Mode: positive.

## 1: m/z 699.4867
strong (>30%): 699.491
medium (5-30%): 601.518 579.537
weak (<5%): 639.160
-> Ranked ion formulas (unconfirmed): C39H73O6P2+, score 0.10. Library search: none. Elutes at 675 s.

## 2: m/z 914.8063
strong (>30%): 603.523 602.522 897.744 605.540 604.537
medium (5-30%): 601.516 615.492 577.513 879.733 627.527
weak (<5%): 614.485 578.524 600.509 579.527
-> Tentative composition C58H106NO6+. The selected precursor is its M+2 isotope peak. Elutes at 588 s.

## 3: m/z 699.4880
strong (>30%): 699.491 [precursor]
medium (5-30%): 601.516 [C37H70NaO4+ loss of H3PO4] 579.534 [C35H72NaO4+]
weak (<5%): 639.169 429.241
-> Ion C37H73NaO8P+, likely [M+Na]+ of C37H73O8P; structure open. Likely class: Glycerophospholipids. Elutes at 745 s.

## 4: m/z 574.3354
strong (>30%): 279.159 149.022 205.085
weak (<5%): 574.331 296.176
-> Ranked ion formulas (unconfirmed): C32H48NO8+, score 0.28; C25H53NO11P+, score 0.12. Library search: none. Elutes at 674 s.

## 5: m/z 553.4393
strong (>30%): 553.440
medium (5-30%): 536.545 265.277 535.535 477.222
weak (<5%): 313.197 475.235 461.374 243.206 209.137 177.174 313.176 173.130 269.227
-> Formula: undetermined. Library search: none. Elutes at 522 s.

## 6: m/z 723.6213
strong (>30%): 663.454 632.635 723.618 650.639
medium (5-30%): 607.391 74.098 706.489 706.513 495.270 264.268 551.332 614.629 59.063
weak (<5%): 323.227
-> Tentative composition C43H83N2O6+. This ion alone may not settle the call. Elutes at 532 s.

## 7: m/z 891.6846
strong (>30%): 891.684 [precursor]
medium (5-30%): 604.536 [C41H73K+•] 603.531 88.113
weak (<5%): 576.508 [C37H68O4+•] 578.521 [C39H71K+•] 575.500 [C37H67O4+] 577.514 874.758 592.502 89.116 591.496
-> Tentative composition C55H96KO6+. Elutes at 602 s.

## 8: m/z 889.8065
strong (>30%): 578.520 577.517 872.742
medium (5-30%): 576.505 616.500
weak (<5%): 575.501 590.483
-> Tentative composition C56H106NO6+. The selected precursor is its M+1 isotope peak. Elutes at 595 s.

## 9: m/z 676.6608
strong (>30%): 658.648 [C44H84NO2+ loss of H2O]
medium (5-30%): 264.269 [C18H34N+] 292.300 [C20H38N+] 640.640 [C44H82NO+ loss of 2 H2O]
-> A weak lead: Cer 44:2;O2, C44H85NO3, [M+H]+. Elutes at 534 s.

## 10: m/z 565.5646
strong (>30%): 565.565 [precursor]
medium (5-30%): 310.306 282.278 [C18H36NO+] 309.324 [C20H41N2+] 281.302 327.338 [C20H43N2O+] 299.302
weak (<5%): 548.326 175.144 [C8H19N2O2+] 287.165 285.164
-> Ion formula C36H73N2O2+; adduct and structure open. Elutes at 684 s.

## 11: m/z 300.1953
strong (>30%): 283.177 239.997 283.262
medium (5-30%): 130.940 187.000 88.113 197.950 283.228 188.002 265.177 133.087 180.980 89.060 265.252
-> By mass alone: 89.060 C4H9O2+, 88.113 C5H14N+. Formula: undetermined. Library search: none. Elutes at 733 s.

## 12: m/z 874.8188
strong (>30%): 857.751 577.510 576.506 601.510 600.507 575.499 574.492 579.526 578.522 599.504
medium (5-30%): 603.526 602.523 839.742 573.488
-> Tentative composition C56H108NO5+. Elutes at 612 s.

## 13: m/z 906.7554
strong (>30%): 906.756 [precursor]
medium (5-30%): 888.819 561.485 [C36H65O4+]
weak (<5%): 585.486 [C38H65O4+] 609.477 [C39H63NO4+•] 647.512 [C39H69NO6+•] 889.716 584.571 824.673 [C52H90NO6+ loss of C6H10] 262.253 [C18H32N+] 649.519 [C43H69O4+] 889.742 577.520 [C37H69O4+] 603.530 [C39H71O4+]
-> Ion formula C58H100NO6+; adduct and structure open. Likely class: Glycerolipids. This scan alone may not settle the call. Elutes at 598 s.

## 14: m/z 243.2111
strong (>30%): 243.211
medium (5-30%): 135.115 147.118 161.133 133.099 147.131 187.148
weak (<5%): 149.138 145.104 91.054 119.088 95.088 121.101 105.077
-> Tentative composition C18H27+. Elutes at 630 s.

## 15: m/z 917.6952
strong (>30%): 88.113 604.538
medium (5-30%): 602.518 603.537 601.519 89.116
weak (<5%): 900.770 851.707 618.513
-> Tentative composition C57H98KO6+. This ion alone may not settle the call. Elutes at 606 s.

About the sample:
Study design: Plasma from bariatric weight loss clinic patients with different glycemic status (normoglycemic, pre-diabetic, diabetic) and with or without neuropathy was profiled by untargeted metabolomics. The design allows comparing glycemic groups and neuropathy status.
Method: reversed-phase LC-MS positive mode QTOF
Run type: pooled QC
Dataset: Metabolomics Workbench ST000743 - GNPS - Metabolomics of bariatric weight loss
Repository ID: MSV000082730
